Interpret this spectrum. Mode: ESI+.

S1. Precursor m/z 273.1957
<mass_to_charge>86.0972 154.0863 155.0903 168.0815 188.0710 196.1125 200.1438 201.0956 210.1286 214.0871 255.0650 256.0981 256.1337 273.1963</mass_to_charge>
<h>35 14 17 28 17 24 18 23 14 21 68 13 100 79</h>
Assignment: Tentative composition C17H25N2O+. This scan alone may not settle the call. tR 9.2 min.

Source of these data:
Source given for the study: cereal vinegar sediment (food)
MS platform: Q Exactive HF-X
Preparation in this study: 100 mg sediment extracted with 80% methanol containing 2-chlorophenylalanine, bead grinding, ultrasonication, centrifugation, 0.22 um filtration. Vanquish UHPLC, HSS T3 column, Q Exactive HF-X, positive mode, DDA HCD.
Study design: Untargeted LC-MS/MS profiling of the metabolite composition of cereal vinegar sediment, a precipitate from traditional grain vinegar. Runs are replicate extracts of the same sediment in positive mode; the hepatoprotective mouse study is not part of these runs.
Method: positive mode, HSS T3, Q Exactive HF-X
Material: cereal vinegar sediment
Extract: 80% methanol
Project: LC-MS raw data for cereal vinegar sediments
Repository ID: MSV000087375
